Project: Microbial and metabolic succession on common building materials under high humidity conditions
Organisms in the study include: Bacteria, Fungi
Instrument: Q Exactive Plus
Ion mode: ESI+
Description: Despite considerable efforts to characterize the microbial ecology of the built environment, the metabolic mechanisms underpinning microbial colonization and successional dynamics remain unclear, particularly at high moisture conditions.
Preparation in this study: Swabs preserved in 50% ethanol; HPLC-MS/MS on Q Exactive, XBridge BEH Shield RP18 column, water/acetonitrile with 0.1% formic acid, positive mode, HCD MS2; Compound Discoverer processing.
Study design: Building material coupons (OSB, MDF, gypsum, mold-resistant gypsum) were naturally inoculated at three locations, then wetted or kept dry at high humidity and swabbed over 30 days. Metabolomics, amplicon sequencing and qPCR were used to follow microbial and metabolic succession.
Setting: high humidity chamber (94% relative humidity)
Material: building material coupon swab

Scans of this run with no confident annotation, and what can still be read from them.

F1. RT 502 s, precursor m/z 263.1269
(55.055,10) [C4H7+]; (67.055,9) [C5H7+]; (81.070,16) [C6H9+]; (83.050,13) [C5H7O+]; (85.065,9) [C5H9O+]; (95.086,11) [C7H11+]; (101.060,43) [C5H9O2+]; (105.070,9) [C8H9+]; (109.065,10) [C7H9O+]; (117.070,16) [C9H9+]; (121.102,10) [C9H13+]; (123.080,29) [C8H11O+]; (125.059,10) [C7H9O2+]; (131.086,10) [C10H11+]; (133.101,14) [C10H13+]; (145.064,12) [C10H9O+]; (145.101,9) [C11H13+]; (147.081,14) [C10H11O+]; (151.075,11) [C9H11O2+]; (157.102,11) [C12H13+]; (163.075,46) [C10H11O2+]; (163.111,13) [C11H15O+]; (175.112,10) [C12H15O+ (loss of C3H4O3)]; (175.147,11) [C13H19+ (loss of C2O4)]; (181.123,10) [C11H17O2+ (loss of C4H2O2)]; (189.127,11) [C13H17O+ (loss of C2H2O3)]; (199.111,14) [C14H15O+ (loss of CH2O2 + H2O)]; (199.148,12); (203.142,11); (217.122,22) [C14H17O2+ (loss of CH2O2)]; (217.158,15); (227.145,10); (245.044,62); (245.117,31) [C15H17O3+ (loss of H2O)]; (245.154,16); (263.128,100) [C15H19O4+ (precursor)]
ID: Ion formula C15H19O4+; adduct and structure open. Estimated probability 1.00.

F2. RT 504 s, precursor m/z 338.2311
(81.070,27) [C6H9+]; (85.065,26) [C5H9O+]; (95.086,35) [C7H11+]; (107.086,27) [C8H11+]; (109.101,21) [C8H13+]; (123.080,27) [C8H11O+]; (131.085,40) [C10H11+]; (133.101,19) [C10H13+]; (135.080,19) [C9H11O+]; (141.090,96) [C8H13O2+]; (145.101,25) [C11H13+]; (149.095,27) [C10H13O+]; (153.091,48) [C9H13O2+]; (157.101,22) [C12H13+]; (173.096,43) [C12H13O+]; (183.116,28) [C14H15+]; (187.147,37) [C14H19+]; (197.132,50); (209.132,19) [C16H17+]; (211.148,30) [C16H19+]; (215.107,19); (215.142,26); (223.147,65) [C17H19+]; (225.163,39) [C17H21+]; (233.152,30) [C15H21O2+]; (239.179,35) [C18H23+ (loss of CH9NO4)]; (249.163,71) [C19H21+ (loss of H11NO4)]; (251.180,23); (257.153,56) [C17H21O2+ (loss of C2H11NO2)]; (257.190,19) [C18H25O+ (loss of CH7NO3)]; (267.173,90) [C19H23O+ (loss of H9NO3)]; (275.163,51) [C17H23O3+ (loss of C2H9NO)]; (285.148,34); (285.185,100) [C19H25O2+ (loss of 2 H2O + NH3)]; (303.194,20) [C19H27O3+ (loss of H2O + NH3)]; (321.168,81)
ID: C19H32NO4+; most likely C19H28O4 as [M+NH4]+. No structure assigned. A better scan would help confirm this. Estimated probability 0.71.

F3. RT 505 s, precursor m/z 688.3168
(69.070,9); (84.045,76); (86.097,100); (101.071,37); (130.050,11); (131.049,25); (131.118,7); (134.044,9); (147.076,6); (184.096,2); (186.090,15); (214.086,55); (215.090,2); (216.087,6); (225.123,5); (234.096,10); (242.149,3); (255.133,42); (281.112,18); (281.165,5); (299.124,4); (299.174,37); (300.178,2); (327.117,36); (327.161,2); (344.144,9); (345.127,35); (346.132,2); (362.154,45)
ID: Fragments with one fitting formula: 147.076 C5H11N2O3+, 131.118 C6H15N2O+, 130.050 C5H8NO3+, 101.071 C4H9N2O+, 86.097 C5H12N+, 84.045 C4H6NO+, 69.070 C5H9+. Often a marker: 86.097 (leucine or isoleucine immonium), 84.045 (glutamate or glutamine fragment); isomers are possible.

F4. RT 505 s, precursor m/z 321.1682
(81.070,18) [C6H9+]; (85.065,13) [C5H9O+]; (95.086,24) [C7H11+]; (107.086,18) [C8H11+]; (109.101,16) [C8H13+]; (123.080,17) [C8H11O+]; (131.085,28) [C10H11+]; (145.101,17) [C11H13+]; (147.116,13) [C11H15+]; (149.096,14) [C10H13O+]; (157.101,16) [C12H13+]; (159.116,19) [C12H15+]; (171.116,13) [C13H15+]; (173.096,17) [C12H13O+]; (173.132,13) [C13H17+]; (187.147,84) [C14H19+]; (197.132,19) [C15H17+]; (211.147,20) [C16H19+]; (215.142,32) [C15H19O+]; (217.122,32) [C14H17O2+]; (227.141,21); (229.157,30); (233.152,35); (239.143,14) [C17H19O+ (loss of CH6O4)]; (241.122,20) [C16H17O2+ (loss of C2H8O3)]; (241.159,19) [C17H21O+ (loss of CH4O4)]; (257.153,30) [C17H21O2+ (loss of CH2O2 + H2O)]; (257.189,14); (259.132,16) [C16H19O3+ (loss of C2H6O2)]; (263.127,17) [C15H19O4+ (loss of C3H6O)]; (267.174,18); (275.163,51) [C17H23O3+ (loss of CH2O2)]; (285.184,40); (303.194,100); (304.197,40); (321.168,47) [C18H25O5+ (precursor)]
ID: C18H25O5+; most likely C18H24O5 as [M+H]+. No structure assigned. Estimated probability 0.79.

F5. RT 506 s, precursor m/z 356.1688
(81.070,4); (107.086,18) [C8H11+]; (109.101,4) [C8H13+]; (125.096,4); (135.080,16) [C9H11O+]; (145.101,4) [C11H13+]; (149.096,4) [C10H13O+]; (153.090,100) [C9H13O2+]; (154.094,7); (159.116,4); (161.096,13) [C11H13O+]; (175.112,4); (177.091,6) [C11H13O2+]; (229.122,7) [C15H17O2+]; (229.158,4); (247.132,10) [C15H19O3+]; (247.171,5); (249.184,15) [C16H25O2+]; (251.180,22); (257.154,4); (257.190,9); (269.190,10); (275.127,11) [C16H19O4+ (loss of CH7NO3)]; (275.164,9); (275.197,4); (293.138,82) [C16H21O5+ (loss of CH5NO2)]; (293.173,8); (294.140,8); (297.075,7); (297.184,13); (303.159,4); (303.195,7); (315.086,4); (321.205,4); (337.175,4); (339.085,8)
ID: C17H26NO7+; most likely C17H22O7 as [M+NH4]+. No structure assigned. Estimated probability 0.84.

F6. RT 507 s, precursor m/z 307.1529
(81.070,16) [C6H9+]; (95.086,16) [C7H11+]; (105.070,21) [C8H9+]; (107.086,15) [C8H11+]; (111.044,14) [C6H7O2+]; (131.086,16) [C10H11+]; (133.101,14) [C10H13+]; (143.085,14) [C11H11+]; (145.101,20) [C11H13+]; (155.070,17) [C8H11O3+]; (157.101,16) [C12H13+]; (159.117,22) [C12H15+]; (161.132,36) [C12H17+]; (173.096,14) [C12H13O+]; (177.127,16) [C12H17O+]; (201.127,43) [C14H17O+]; (205.121,29) [C13H17O2+]; (215.142,34) [C15H19O+ (loss of C2H4O4)]; (225.127,16) [C16H17O+ (loss of CH6O4)]; (225.164,19); (227.107,18) [C15H15O2+ (loss of C2H8O3)]; (227.143,27) [C16H19O+ (loss of CH4O4)]; (229.122,15) [C15H17O2+ (loss of C2H6O3)]; (233.117,35) [C14H17O3+ (loss of C3H6O2)]; (243.137,88) [C16H19O2+ (loss of CH2O2 + H2O)]; (243.174,30); (255.137,17); (261.147,33); (261.185,22); (264.101,46); (265.105,14); (271.170,26); (273.147,100); (279.122,57) [C15H19O5+ (loss of C2H4)]; (289.179,36); (307.153,14) [C17H23O5+ (precursor)]
ID: C17H23O5+; most likely C17H22O5 as [M+H]+. No structure assigned. Estimated probability 0.85.
Possible structures for C17H22O5 [M+H]+ (probability): Matricin, CC(=O)OC1CC(C)=C2C=CC(C)(O)C2C2OC(=O)C(C)C12 (0.17) | Tenulin, CC1CC2OC(=O)C3(C)C2C(OC3(C)O)C2(C)C(=O)C=CC12 (0.09) | CC1CCC2C(=C3CC3)C(=O)OC3OC4(C)CCC1C32OO4 (0.03) | Viscidulin B, C=C1CC(OC(C)=O)C2C(C)C(=O)OC2C2C1CC1OC12C (0.03) | none of these (0.68)

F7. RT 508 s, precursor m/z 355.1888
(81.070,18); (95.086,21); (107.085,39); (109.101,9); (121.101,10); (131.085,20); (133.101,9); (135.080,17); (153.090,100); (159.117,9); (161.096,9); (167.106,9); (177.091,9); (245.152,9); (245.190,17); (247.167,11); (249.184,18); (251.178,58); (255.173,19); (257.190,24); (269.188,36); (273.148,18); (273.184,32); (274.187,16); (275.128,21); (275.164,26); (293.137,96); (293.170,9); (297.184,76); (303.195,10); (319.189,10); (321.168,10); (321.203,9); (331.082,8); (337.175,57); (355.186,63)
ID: Fragments with one fitting formula: 159.117 C12H15+, 135.080 C9H11O+, 133.101 C10H13+, 131.085 C10H11+, 121.101 C9H13+, 109.101 C8H13+, 107.085 C8H11+, 95.086 C7H11+, 81.070 C6H9+.

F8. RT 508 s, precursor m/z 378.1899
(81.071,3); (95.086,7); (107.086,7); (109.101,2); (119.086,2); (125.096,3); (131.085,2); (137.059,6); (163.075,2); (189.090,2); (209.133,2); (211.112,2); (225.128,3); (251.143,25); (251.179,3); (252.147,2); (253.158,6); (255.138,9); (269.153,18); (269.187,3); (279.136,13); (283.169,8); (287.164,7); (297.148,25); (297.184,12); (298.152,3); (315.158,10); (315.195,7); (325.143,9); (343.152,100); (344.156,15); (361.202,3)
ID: C20H28NO6+; most likely C20H24O6 as [M+NH4]+. No structure assigned.

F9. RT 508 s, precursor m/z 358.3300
(60.045,100) [C2H6NO+]; (67.055,6) [C5H7+]; (69.070,9) [C5H9+]; (81.070,17) [C6H9+]; (88.076,84) [C4H10NO+]; (93.070,7) [C7H9+]; (95.086,17) [C7H11+]; (107.086,15) [C8H11+]; (109.101,8) [C8H13+]; (123.117,7) [C9H15+]; (125.096,6) [C8H13O+]; (131.049,8); (137.059,74); (149.096,8) [C10H13O+]; (153.090,6); (163.075,8); (189.091,15); (197.132,6); (203.106,18); (231.174,21); (245.154,8); (259.169,51); (260.172,6); (277.180,21); (281.153,6); (287.164,19); (291.102,7); (296.294,67) [C19H38NO+ (loss of C2H6O2)]; (297.297,7); (298.188,6); (305.174,8); (314.304,55) [C19H40NO2+ (loss of C2H4O)]; (323.184,97); (324.188,23); (341.137,6); (358.329,8) [C21H44NO3+ (precursor)]
ID: Ion formula probably C21H44NO3+. Estimated probability 0.83.

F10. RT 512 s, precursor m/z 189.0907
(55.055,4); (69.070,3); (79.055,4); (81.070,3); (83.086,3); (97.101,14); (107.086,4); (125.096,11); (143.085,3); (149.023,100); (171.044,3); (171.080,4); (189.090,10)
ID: Ion formula C12H13O2+; adduct and structure open. Much of the strong signal is not assigned to this ion.

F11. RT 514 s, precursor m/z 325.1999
(81.070,24) [C6H9+]; (85.065,73) [C5H9O+]; (93.070,11) [C7H9+]; (95.086,39) [C7H11+]; (107.086,14) [C8H11+]; (131.085,14) [C10H11+]; (133.101,13) [C10H13+]; (143.086,11) [C11H11+]; (145.101,32) [C11H13+]; (147.081,21) [C10H11O+]; (149.096,10) [C10H13O+]; (151.075,10) [C9H11O2+]; (167.106,11) [C10H15O2+]; (171.117,13) [C13H15+]; (183.116,10); (185.133,24); (201.127,15); (205.123,12) [C13H17O2+]; (213.164,11) [C16H21+]; (215.180,25) [C16H23+]; (225.165,12) [C17H21+]; (226.167,10); (227.179,22) [C17H23+ (loss of CH6O5)]; (231.065,97); (231.140,10); (243.138,34) [C16H19O2+ (loss of C2H10O3)]; (243.174,100) [C17H23O+ (loss of CH6O4)]; (244.178,10); (245.155,12); (261.149,32) [C16H21O3+ (loss of C2H8O2)]; (261.184,59) [C17H25O2+ (loss of CH2O2 + H2O)]; (271.169,42) [C18H23O2+ (loss of 3 H2O)]; (271.205,13); (272.172,14); (289.179,53) [C18H25O3+ (loss of 2 H2O)]; (307.190,11) [C18H27O4+ (loss of H2O)]
ID: C18H29O5+; most likely C18H28O5 as [M+H]+. No structure assigned. Estimated probability 0.84.

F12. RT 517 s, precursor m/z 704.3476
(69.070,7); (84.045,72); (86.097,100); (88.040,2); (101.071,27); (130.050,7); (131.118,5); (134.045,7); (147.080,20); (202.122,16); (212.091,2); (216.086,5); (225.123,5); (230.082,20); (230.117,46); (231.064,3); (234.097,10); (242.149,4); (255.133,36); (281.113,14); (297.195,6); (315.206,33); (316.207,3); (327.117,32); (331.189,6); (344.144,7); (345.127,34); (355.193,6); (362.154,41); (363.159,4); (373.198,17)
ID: Fragments with one fitting formula: 130.050 C5H8NO3+, 101.071 C4H9N2O+, 86.097 C5H12N+, 84.045 C4H6NO+, 69.070 C5H9+. Often a marker: 86.097 (leucine or isoleucine immonium), 84.045 (glutamate or glutamine fragment); isomers are possible.

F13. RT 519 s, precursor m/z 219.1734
(55.055,3) [C4H7+]; (71.013,22); (75.045,65); (79.054,3) [C6H7+]; (81.070,15) [C6H9+]; (89.024,19); (89.060,5); (91.055,4) [C7H7+]; (93.070,3) [C7H9+]; (95.086,12) [C7H11+]; (103.075,54); (105.070,16) [C8H9+]; (107.085,13) [C8H11+]; (109.101,15) [C8H13+]; (117.055,30); (119.086,15) [C9H11+]; (121.101,7) [C9H13+ (loss of C6H10O)]; (123.081,3) [C8H11O+ (loss of C7H12)]; (129.110,3); (131.086,6) [C10H11+ (loss of C5H12O)]; (133.101,5) [C10H13+ (loss of C5H10O)]; (135.117,4) [C10H15+ (loss of C5H8O)]; (145.101,23) [C11H13+ (loss of C4H10O)]; (147.079,3) [C10H11O+ (loss of C5H12)]; (147.117,6) [C11H15+ (loss of C4H8O)]; (159.116,27) [C12H15+ (loss of C3H8O)]; (161.132,15) [C12H17+ (loss of C3H6O)]; (163.112,7) [C11H15O+ (loss of C4H8)]; (173.133,13) [C13H17+ (loss of C2H6O)]; (183.103,4); (191.143,5) [C13H19O+ (loss of C2H4)]; (201.092,6); (201.127,3); (201.163,29) [C15H21+ (loss of H2O)]; (201.204,3); (219.173,100) [C15H23O+ (precursor)]
ID: Ion formula C15H23O+; adduct and structure open. Estimated probability 1.00.

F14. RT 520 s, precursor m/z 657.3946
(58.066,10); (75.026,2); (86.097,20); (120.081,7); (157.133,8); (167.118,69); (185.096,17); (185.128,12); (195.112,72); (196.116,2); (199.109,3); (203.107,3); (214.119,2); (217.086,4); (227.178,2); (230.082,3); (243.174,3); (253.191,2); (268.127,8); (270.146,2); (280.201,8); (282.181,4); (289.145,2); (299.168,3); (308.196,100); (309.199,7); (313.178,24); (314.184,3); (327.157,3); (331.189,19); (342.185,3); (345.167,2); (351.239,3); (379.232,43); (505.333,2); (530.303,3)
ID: Fragments with one fitting formula: 157.133 C8H17N2O+, 120.081 C8H10N+, 86.097 C5H12N+, 58.066 C3H8N+. Often a marker: 86.097 (leucine or isoleucine immonium); isomers are possible.

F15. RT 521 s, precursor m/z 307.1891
(81.070,6) [C6H9+]; (85.065,25) [C5H9O+]; (93.070,6) [C7H9+]; (95.086,21) [C7H11+]; (105.070,6) [C8H9+]; (107.086,6) [C8H11+]; (109.101,9) [C8H13+]; (119.086,6) [C9H11+]; (131.086,6) [C10H11+]; (133.101,7) [C10H13+]; (157.101,8) [C12H13+]; (159.117,5) [C12H15+]; (161.059,75) [C10H9O2+]; (162.063,6); (173.096,5) [C12H13O+]; (175.112,7) [C12H15O+]; (183.117,17); (185.132,5) [C14H17+]; (201.126,6) [C14H17O+]; (201.163,7) [C15H21+]; (215.143,6) [C15H19O+ (loss of C3H8O3)]; (215.180,8) [C16H23+ (loss of C2H4O4)]; (225.165,19) [C17H21+ (loss of CH6O4)]; (229.121,5) [C15H17O2+ (loss of C3H10O2)]; (229.159,24) [C16H21O+ (loss of C2H6O3)]; (243.138,24) [C16H19O2+ (loss of C2H8O2)]; (243.174,66) [C17H23O+ (loss of CH2O2 + H2O)]; (244.179,8); (247.169,36) [C16H23O2+ (loss of C2H4O2)]; (261.183,27); (271.169,18) [C18H23O2+ (loss of 2 H2O)]; (289.143,100); (289.179,24) [C18H25O3+ (loss of H2O)]; (290.145,26); (290.176,6); (307.191,15) [C18H27O4+ (precursor)]
ID: Ion formula C18H27O4+; adduct and structure open. Estimated probability 1.00.

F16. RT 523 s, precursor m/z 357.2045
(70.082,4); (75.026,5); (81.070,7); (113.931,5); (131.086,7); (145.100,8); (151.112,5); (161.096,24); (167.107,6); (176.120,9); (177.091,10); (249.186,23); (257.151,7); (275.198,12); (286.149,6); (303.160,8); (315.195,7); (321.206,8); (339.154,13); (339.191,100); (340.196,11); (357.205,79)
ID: Ion formula probably C22H29O4+.
